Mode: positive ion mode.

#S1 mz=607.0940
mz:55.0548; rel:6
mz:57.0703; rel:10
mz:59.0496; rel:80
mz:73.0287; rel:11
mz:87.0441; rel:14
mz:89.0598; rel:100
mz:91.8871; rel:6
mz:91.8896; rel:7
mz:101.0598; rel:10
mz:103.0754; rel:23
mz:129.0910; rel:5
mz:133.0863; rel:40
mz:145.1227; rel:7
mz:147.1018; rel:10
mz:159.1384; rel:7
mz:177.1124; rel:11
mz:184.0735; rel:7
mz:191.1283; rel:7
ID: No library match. Candidate ion formulas, none certain: C26H23O17+ (93% of fragment height); C18H29N2O17P2+ (93% of fragment height). The first would be C26H22O17 as [M+H]+. If C26H23O17+: assigned ions: 133.0863 C6H13O3+, 129.0910 C7H13O2+, 103.0754 C5H11O2+, 101.0598 C5H9O2+, 89.0598 C4H9O2+, 87.0441 C4H7O2+, 73.0287 C3H5O2+, 59.0496 C3H7O+, 57.0703 C4H9+, 55.0548 C4H7+. Eluted at 6.7 min.

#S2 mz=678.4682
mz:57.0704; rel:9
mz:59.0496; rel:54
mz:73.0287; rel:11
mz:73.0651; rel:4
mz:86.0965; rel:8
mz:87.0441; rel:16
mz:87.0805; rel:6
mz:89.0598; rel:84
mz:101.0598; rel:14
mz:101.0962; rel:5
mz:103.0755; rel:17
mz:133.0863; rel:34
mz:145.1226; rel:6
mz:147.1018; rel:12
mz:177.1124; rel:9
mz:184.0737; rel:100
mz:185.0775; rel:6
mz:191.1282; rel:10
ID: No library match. No confident formula. Small ions: 147.1018 C7H15O3+, 145.1226 C8H17O2+, 133.0863 C6H13O3+, 103.0755 C5H11O2+, 101.0962 C6H13O+, 101.0598 C5H9O2+, 89.0598 C4H9O2+, 87.0805 C5H11O+, 87.0441 C4H7O2+, 86.0965 C5H12N+, 73.0287 C3H5O2+, 59.0496 C3H7O+, 57.0704 C4H9+. Eluted at 6.7 min.

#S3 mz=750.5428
mz:59.0496; rel:59; assignment:C3H7O+
mz:67.0546; rel:63; assignment:C5H7+
mz:69.0702; rel:41; assignment:C5H9+
mz:79.0545; rel:48; assignment:C6H7+
mz:81.0701; rel:78; assignment:C6H9+
mz:86.0965; rel:63; assignment:C5H12N+
mz:89.0598; rel:98
mz:91.0543; rel:55; assignment:C7H7+
mz:93.0700; rel:62; assignment:C7H9+
mz:95.0856; rel:59; assignment:C7H11+
mz:105.0701; rel:45; assignment:C8H9+
mz:107.0857; rel:44; assignment:C8H11+
mz:119.0858; rel:57; assignment:C9H11+
mz:133.0863; rel:39
mz:146.9821; rel:58
mz:184.0739; rel:64; assignment:C5H15NO4P+
mz:361.2740; rel:100; assignment:C23H37O3+
mz:390.2762; rel:45; assignment:C20H41NO4P+
ID: Best ion formula, uncertain: C43H77NO7P+. Likely class: Glycerophospholipids. This scan alone may not settle the call. Eluted at 6.8 min.

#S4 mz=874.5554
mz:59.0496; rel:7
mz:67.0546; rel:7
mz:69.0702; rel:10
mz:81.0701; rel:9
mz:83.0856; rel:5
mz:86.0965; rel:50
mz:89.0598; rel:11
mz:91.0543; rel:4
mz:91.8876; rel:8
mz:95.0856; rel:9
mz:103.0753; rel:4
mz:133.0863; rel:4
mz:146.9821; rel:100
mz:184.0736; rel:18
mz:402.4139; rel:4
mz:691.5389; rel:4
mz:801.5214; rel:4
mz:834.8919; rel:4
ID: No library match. No confident formula. Small ions: 95.0856 C7H11+, 89.0598 C4H9O2+, 86.0965 C5H12N+, 83.0856 C6H11+, 81.0701 C6H9+, 69.0702 C5H9+, 67.0546 C5H7+, 59.0496 C3H7O+. Eluted at 6.8 min.

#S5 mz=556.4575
mz:55.0547; rel:33; assignment:C4H7+
mz:57.0704; rel:40; assignment:C4H9+
mz:67.0546; rel:38; assignment:C5H7+
mz:69.0702; rel:49; assignment:C5H9+
mz:81.0700; rel:52; assignment:C6H9+
mz:83.0857; rel:51; assignment:C6H11+
mz:95.0856; rel:59; assignment:C7H11+
mz:97.1013; rel:67; assignment:C7H13+
mz:101.0598; rel:67; assignment:C5H9O2+
mz:109.1014; rel:40; assignment:C8H13+
mz:111.0443; rel:71; assignment:C6H7O2+
mz:111.1169; rel:27; assignment:C8H15+
mz:121.1014; rel:32; assignment:C9H13+
mz:129.0549; rel:36; assignment:C6H9O3+
mz:163.1483; rel:23; assignment:C12H19+
mz:223.1694; rel:31; assignment:C14H23O2+
mz:311.2944; rel:100; assignment:C20H39O2+
mz:391.3573; rel:25; assignment:C26H47O2+
ID: C32H62NO6+; most likely C32H58O6 as [M+NH4]+. No structure assigned. Eluted at 6.9 min.

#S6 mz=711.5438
mz:57.0340; rel:8; assignment:C3H5O+
mz:57.0704; rel:9; assignment:C4H9+
mz:59.0496; rel:86; assignment:C3H7O+
mz:69.0702; rel:7; assignment:C5H9+
mz:73.0287; rel:9; assignment:C3H5O2+
mz:86.0965; rel:63; assignment:C5H12N+
mz:87.0442; rel:26; assignment:C4H7O2+
mz:89.0598; rel:100
mz:101.0601; rel:12; assignment:C5H9O2+
mz:103.0754; rel:28; assignment:C5H11O2+
mz:133.0863; rel:32
mz:146.9821; rel:57; assignment:C2H5NaO4P+
mz:147.1019; rel:15; assignment:C7H15O3+
mz:177.1125; rel:8
mz:191.1283; rel:7
mz:528.4766; rel:26; assignment:C33H63NNaO2+
mz:529.4793; rel:9
mz:652.4663; rel:8
ID: A weak lead: SM 33:1;O2, C38H77N2O6P, [M+Na]+. Eluted at 6.9 min.

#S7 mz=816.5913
mz:55.0547; rel:4
mz:57.0339; rel:2
mz:57.0704; rel:7; assignment:C4H9+
mz:59.0496; rel:6; assignment:C3H7O+
mz:69.0702; rel:12; assignment:C5H9+
mz:71.0732; rel:3
mz:71.0859; rel:4
mz:81.0700; rel:3
mz:83.0856; rel:9; assignment:C6H11+
mz:86.0965; rel:36; assignment:C5H12N+
mz:87.0441; rel:2
mz:89.0598; rel:7
mz:95.0855; rel:2
mz:97.1013; rel:6; assignment:C7H13+
mz:125.0001; rel:4
mz:133.0861; rel:2
mz:146.9821; rel:39; assignment:C2H5NaO4P+
mz:184.0738; rel:100
ID: Best ion formula, uncertain: C46H84NNaO7P+. Likely class: Glycerophospholipids. Eluted at 6.9 min.

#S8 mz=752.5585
mz:59.0496; rel:70; assignment:C3H7O+
mz:67.0546; rel:58; assignment:C5H7+
mz:69.0702; rel:35; assignment:C5H9+
mz:79.0545; rel:48; assignment:C6H7+
mz:81.0701; rel:66; assignment:C6H9+
mz:86.0965; rel:29; assignment:C5H12N+
mz:89.0598; rel:91
mz:91.0543; rel:41; assignment:C7H7+
mz:93.0700; rel:49; assignment:C7H9+
mz:95.0857; rel:44; assignment:C7H11+
mz:105.0700; rel:31; assignment:C8H9+
mz:107.0857; rel:28; assignment:C8H11+
mz:119.0857; rel:30; assignment:C9H11+
mz:146.9821; rel:50
mz:184.0739; rel:100; assignment:C5H15NO4P+
mz:361.2737; rel:78; assignment:C23H37O3+
mz:362.2770; rel:28
mz:392.2928; rel:39; assignment:C20H43NO4P+
ID: A weak lead: PE O-38:5, C43H78NO7P, [M+H]+. Eluted at 7.1 min.

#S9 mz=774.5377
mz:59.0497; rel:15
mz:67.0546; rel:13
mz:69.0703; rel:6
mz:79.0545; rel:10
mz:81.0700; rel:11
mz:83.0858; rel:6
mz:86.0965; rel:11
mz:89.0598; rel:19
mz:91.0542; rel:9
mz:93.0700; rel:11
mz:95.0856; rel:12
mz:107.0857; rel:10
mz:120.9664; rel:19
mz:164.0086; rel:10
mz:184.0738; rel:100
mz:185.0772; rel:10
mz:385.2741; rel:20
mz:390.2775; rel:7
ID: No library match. No confident formula. Small ions: 107.0857 C8H11+, 95.0856 C7H11+, 93.0700 C7H9+, 91.0542 C7H7+, 89.0598 C4H9O2+, 86.0965 C5H12N+, 83.0858 C6H11+, 81.0700 C6H9+, 79.0545 C6H7+, 69.0703 C5H9+, 67.0546 C5H7+, 59.0497 C3H7O+. Eluted at 7.1 min.

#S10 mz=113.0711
mz:54.0344; rel:14; assignment:C3H4N+ loss of C2H5NO
mz:56.0500; rel:4; assignment:C3H6N+ loss of C2H3NO
mz:58.0656; rel:4
mz:68.0498; rel:4
mz:70.0654; rel:22; assignment:C4H8N+ loss of HNCO
mz:71.0607; rel:11; assignment:C3H7N2+ loss of C2H2O
mz:72.0446; rel:3
mz:72.0811; rel:6
mz:83.0605; rel:100; assignment:C4H7N2+ loss of CH2O
mz:84.0639; rel:5
mz:85.0762; rel:4; assignment:C4H9N2+ loss of CO
mz:89.0020; rel:10
mz:90.0008; rel:3
mz:95.0604; rel:9; assignment:C5H7N2+ loss of H2O
mz:96.0808; rel:14
mz:97.0761; rel:6
mz:98.0074; rel:6
mz:113.0711; rel:11; assignment:C5H9N2O+ (precursor)
ID: C5H9N2O+; most likely C5H8N2O as [M+H]+. No structure assigned. Eluted at 7.2 min.

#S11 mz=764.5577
mz:55.0547; rel:5; assignment:C4H7+
mz:59.0496; rel:5; assignment:C3H7O+
mz:67.0546; rel:10; assignment:C5H7+
mz:69.0338; rel:8; assignment:C4H5O+
mz:69.0702; rel:8; assignment:C5H9+
mz:79.0544; rel:5; assignment:C6H7+
mz:81.0700; rel:14; assignment:C6H9+
mz:83.0857; rel:6; assignment:C6H11+
mz:86.0965; rel:46; assignment:C5H12N+
mz:89.0597; rel:9
mz:93.0699; rel:7; assignment:C7H9+
mz:95.0855; rel:11; assignment:C7H11+
mz:107.0855; rel:5; assignment:C8H11+
mz:109.1014; rel:5; assignment:C8H13+
mz:121.1015; rel:6; assignment:C9H13+
mz:146.9820; rel:61; assignment:C2H5NaO4P+
mz:184.0737; rel:100
mz:279.2680; rel:7; assignment:C19H35O+
ID: Best ion formula, uncertain: C42H80NNaO7P+. Likely class: Glycerophospholipids. Eluted at 7.3 min.

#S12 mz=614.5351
mz:55.0548; rel:35; assignment:C4H7+
mz:57.0704; rel:44; assignment:C4H9+
mz:67.0547; rel:36; assignment:C5H7+
mz:69.0702; rel:83; assignment:C5H9+
mz:81.0701; rel:77; assignment:C6H9+
mz:83.0857; rel:84; assignment:C6H11+
mz:95.0856; rel:65; assignment:C7H11+
mz:97.1013; rel:100; assignment:C7H13+
mz:109.1014; rel:51; assignment:C8H13+
mz:111.1170; rel:63; assignment:C8H15+
mz:121.1014; rel:31; assignment:C9H13+
mz:133.1015; rel:39; assignment:C10H13+
mz:147.1172; rel:32; assignment:C11H15+
mz:161.1325; rel:33; assignment:C12H17+
mz:245.2265; rel:58; assignment:C18H29+
mz:263.2372; rel:75; assignment:C18H31O+
mz:281.2477; rel:69; assignment:C18H33O2+
mz:299.2582; rel:76; assignment:C18H35O3+
ID: Best ion formula, uncertain: C36H72NO6+. Eluted at 7.5 min.

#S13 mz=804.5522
mz:57.0704; rel:4; assignment:C4H9+
mz:67.0546; rel:7; assignment:C5H7+
mz:69.0702; rel:3
mz:71.0733; rel:4
mz:71.0858; rel:4
mz:79.0545; rel:4
mz:81.0701; rel:8; assignment:C6H9+
mz:83.0857; rel:3
mz:86.0966; rel:63; assignment:C5H12N+
mz:91.0543; rel:5; assignment:C7H7+
mz:93.0700; rel:4
mz:95.0856; rel:8; assignment:C7H11+
mz:105.0700; rel:3
mz:109.1014; rel:4
mz:146.9821; rel:100; assignment:C2H5NaO4P+
mz:184.0738; rel:31
mz:313.2731; rel:3
mz:621.4858; rel:4
ID: C44H80NNaO8P+; most likely C44H80NO8P as [M+Na]+. No structure assigned. Likely class: Glycerophospholipids. Eluted at 7.5 min.

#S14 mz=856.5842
mz:57.0704; rel:5; assignment:C4H9+
mz:59.0497; rel:8; assignment:C3H7O+
mz:67.0546; rel:4
mz:71.0860; rel:4; assignment:C5H11+
mz:86.0966; rel:58; assignment:C5H12N+
mz:89.0600; rel:10
mz:91.8880; rel:17
mz:93.0701; rel:6; assignment:C7H9+
mz:109.9300; rel:4
mz:131.0862; rel:5; assignment:C10H11+
mz:146.9821; rel:100; assignment:C2H5NaO4P+
mz:189.0599; rel:5
mz:250.2902; rel:5
mz:319.2433; rel:5; assignment:C24H31+
mz:351.8571; rel:5
mz:420.3257; rel:5; assignment:C29H42NO+
mz:692.7489; rel:5
mz:732.2942; rel:6
ID: C48H84NNaO8P+; most likely C48H84NO8P as [M+Na]+. No structure assigned. Likely class: Glycerophospholipids. Eluted at 7.5 min.

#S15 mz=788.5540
mz:57.0704; rel:8; assignment:C4H9+
mz:67.0547; rel:6; assignment:C5H7+
mz:69.0339; rel:6; assignment:C4H5O+
mz:69.0703; rel:7; assignment:C5H9+
mz:71.0859; rel:8; assignment:C5H11+
mz:79.0545; rel:6; assignment:C6H7+
mz:81.0700; rel:15; assignment:C6H9+
mz:83.0857; rel:9; assignment:C6H11+
mz:86.0966; rel:61; assignment:C5H12N+
mz:95.0855; rel:9; assignment:C7H11+
mz:97.0649; rel:5; assignment:C6H9O+
mz:109.1013; rel:8; assignment:C8H13+
mz:120.9663; rel:9
mz:121.1017; rel:6; assignment:C9H13+
mz:146.9821; rel:100; assignment:C2H5NaO4P+
mz:164.0084; rel:8; assignment:C2H8NNaO4P+
mz:184.0739; rel:33
mz:279.2685; rel:9; assignment:C19H35O+
ID: C44H80NNaO7P+; most likely C44H80NO7P as [M+Na]+. No structure assigned. Likely class: Glycerophospholipids. Eluted at 7.5 min.

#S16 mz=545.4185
mz:75.8763; rel:5
mz:91.8875; rel:18
mz:176.8868; rel:5
mz:204.8763; rel:6
mz:206.1942; rel:5
mz:247.1670; rel:38; assignment:C14H24NaO2+
mz:248.1713; rel:7
mz:250.2171; rel:6
mz:265.1779; rel:30; assignment:C14H26NaO3+
mz:273.1831; rel:9; assignment:C16H26NaO2+
mz:295.2247; rel:30; assignment:C16H32NaO3+
mz:303.2307; rel:7; assignment:C18H32NaO2+
mz:321.2403; rel:100; assignment:C18H34NaO3+
mz:322.2433; rel:14
mz:408.2860; rel:6
mz:545.4204; rel:42; assignment:C32H58NaO5+ (precursor)
ID: C32H58NaO5+; most likely C32H58O5 as [M+Na]+. No structure assigned. Another ion of the same compound would help confirm this. Eluted at 7.5 min.

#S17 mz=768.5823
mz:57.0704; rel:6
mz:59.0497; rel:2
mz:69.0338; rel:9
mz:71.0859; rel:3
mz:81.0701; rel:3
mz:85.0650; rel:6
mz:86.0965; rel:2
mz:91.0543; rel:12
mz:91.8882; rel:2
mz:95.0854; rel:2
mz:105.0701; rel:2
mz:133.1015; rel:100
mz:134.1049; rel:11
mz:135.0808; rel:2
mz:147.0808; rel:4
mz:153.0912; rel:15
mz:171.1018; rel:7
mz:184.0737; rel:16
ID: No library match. No confident formula. Small ions: 171.1018 C9H15O3+, 153.0912 C9H13O2+, 133.1015 C10H13+, 91.0543 C7H7+, 85.0650 C5H9O+, 69.0338 C4H5O+, 57.0704 C4H9+. Eluted at 7.8 min.

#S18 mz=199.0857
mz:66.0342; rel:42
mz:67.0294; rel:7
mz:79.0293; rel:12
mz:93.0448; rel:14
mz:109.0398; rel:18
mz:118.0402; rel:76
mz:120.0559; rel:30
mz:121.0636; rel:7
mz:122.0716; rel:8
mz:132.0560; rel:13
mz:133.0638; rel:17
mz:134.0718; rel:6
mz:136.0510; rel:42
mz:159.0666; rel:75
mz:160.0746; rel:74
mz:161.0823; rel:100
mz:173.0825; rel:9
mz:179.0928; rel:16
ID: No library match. No confident formula. Small ions: 159.0666 C8H7N4+, 132.0560 C7H6N3+, 122.0716 C6H8N3+, 109.0398 C5H5N2O+, 93.0448 C5H5N2+, 79.0293 C4H3N2+, 67.0294 C3H3N2+, 66.0342 C4H4N+. Eluted at 7.8 min.

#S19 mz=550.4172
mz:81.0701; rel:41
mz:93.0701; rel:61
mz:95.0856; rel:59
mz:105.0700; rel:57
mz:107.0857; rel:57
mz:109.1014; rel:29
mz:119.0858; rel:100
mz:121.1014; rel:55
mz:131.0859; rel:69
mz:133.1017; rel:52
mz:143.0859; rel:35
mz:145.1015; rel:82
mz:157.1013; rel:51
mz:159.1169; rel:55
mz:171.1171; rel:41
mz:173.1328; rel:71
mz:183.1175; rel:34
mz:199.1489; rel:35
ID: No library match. No confident formula. Small ions: 173.1328 C13H17+, 171.1171 C13H15+, 159.1169 C12H15+, 157.1013 C12H13+, 145.1015 C11H13+, 143.0859 C11H11+, 133.1017 C10H13+, 131.0859 C10H11+, 121.1014 C9H13+, 119.0858 C9H11+, 109.1014 C8H13+, 107.0857 C8H11+, 105.0700 C8H9+, 95.0856 C7H11+, 93.0701 C7H9+, 81.0701 C6H9+. Eluted at 8.1 min.

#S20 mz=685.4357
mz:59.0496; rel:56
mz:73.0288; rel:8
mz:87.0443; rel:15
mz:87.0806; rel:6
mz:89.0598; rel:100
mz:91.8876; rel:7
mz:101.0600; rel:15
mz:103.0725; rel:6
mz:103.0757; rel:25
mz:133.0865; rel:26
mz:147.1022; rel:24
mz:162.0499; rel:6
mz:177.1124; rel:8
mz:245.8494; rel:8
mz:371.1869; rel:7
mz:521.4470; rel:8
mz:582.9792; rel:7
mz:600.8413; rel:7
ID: Best ion formula, uncertain: C42H63NaO4P+. Another ion of the same compound would help confirm this. Eluted at 8.2 min.

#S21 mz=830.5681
mz:57.0704; rel:4; assignment:C4H9+
mz:67.0546; rel:5; assignment:C5H7+
mz:69.0702; rel:5; assignment:C5H9+
mz:71.0733; rel:5
mz:71.0858; rel:3
mz:81.0701; rel:6; assignment:C6H9+
mz:83.0856; rel:4
mz:86.0965; rel:66; assignment:C5H12N+
mz:87.0999; rel:3
mz:89.0598; rel:4
mz:93.0701; rel:4; assignment:C7H9+
mz:95.0856; rel:8; assignment:C7H11+
mz:97.1013; rel:3
mz:119.0859; rel:4; assignment:C9H11+
mz:121.1014; rel:3
mz:146.9820; rel:100; assignment:C2H5NaO4P+
mz:184.0737; rel:57
mz:648.5007; rel:3
ID: Likely the lipid PC 38:5 (C46H82NO8P, [M+Na]+). Eluted at 8.2 min.

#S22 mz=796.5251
mz:60.0813; rel:3
mz:67.0546; rel:4
mz:69.0702; rel:3
mz:79.0545; rel:3
mz:81.0701; rel:4
mz:86.0965; rel:13; assignment:C5H12N+
mz:91.0544; rel:2
mz:93.0699; rel:4
mz:95.0856; rel:5; assignment:C7H11+
mz:120.9664; rel:21
mz:124.9379; rel:4
mz:125.0000; rel:4
mz:145.9982; rel:3
mz:146.9822; rel:3
mz:164.0084; rel:16; assignment:C2H8NNaO4P+
mz:167.9799; rel:8
mz:184.0738; rel:100
mz:185.0772; rel:11
ID: Best ion formula, uncertain: C45H76NNaO7P+. Likely class: Glycerophospholipids. Another ion of the same compound would help confirm this. Eluted at 8.2 min.

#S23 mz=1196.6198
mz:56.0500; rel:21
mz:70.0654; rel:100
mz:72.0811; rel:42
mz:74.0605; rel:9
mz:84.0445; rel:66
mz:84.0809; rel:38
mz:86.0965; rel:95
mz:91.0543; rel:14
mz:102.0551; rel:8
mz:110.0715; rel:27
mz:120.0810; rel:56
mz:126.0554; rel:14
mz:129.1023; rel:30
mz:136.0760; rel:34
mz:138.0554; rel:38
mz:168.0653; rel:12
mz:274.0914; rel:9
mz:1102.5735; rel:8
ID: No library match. No confident formula. Small ions: 168.0653 C8H10NO3+, 138.0554 C7H8NO2+, 136.0760 C8H10NO+, 129.1023 C6H13N2O+, 126.0554 C6H8NO2+, 120.0810 C8H10N+, 110.0715 C5H8N3+, 102.0551 C4H8NO2+, 91.0543 C7H7+, 86.0965 C5H12N+, 84.0809 C5H10N+, 84.0445 C4H6NO+, 74.0605 C3H8NO+, 72.0811 C4H10N+, 70.0654 C4H8N+, 56.0500 C3H6N+. Eluted at 8.5 min.

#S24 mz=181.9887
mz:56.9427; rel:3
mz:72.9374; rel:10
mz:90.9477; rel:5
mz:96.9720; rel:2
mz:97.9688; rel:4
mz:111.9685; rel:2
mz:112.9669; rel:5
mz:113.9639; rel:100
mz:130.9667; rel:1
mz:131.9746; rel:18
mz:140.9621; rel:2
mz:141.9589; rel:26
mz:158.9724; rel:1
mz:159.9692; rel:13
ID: Reads as inorganic or metal-containing ion. Eluted at 8.6 min.

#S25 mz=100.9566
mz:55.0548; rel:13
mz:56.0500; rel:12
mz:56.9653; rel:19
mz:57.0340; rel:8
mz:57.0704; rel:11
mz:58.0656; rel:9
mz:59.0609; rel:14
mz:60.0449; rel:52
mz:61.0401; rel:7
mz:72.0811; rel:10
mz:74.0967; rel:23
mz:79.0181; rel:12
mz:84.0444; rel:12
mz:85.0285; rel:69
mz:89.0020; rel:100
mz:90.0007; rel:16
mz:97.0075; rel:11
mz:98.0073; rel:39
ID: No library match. No confident formula. Eluted at 9.1 min.

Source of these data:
Species: Homo sapiens
Instrument: Q Exactive
Study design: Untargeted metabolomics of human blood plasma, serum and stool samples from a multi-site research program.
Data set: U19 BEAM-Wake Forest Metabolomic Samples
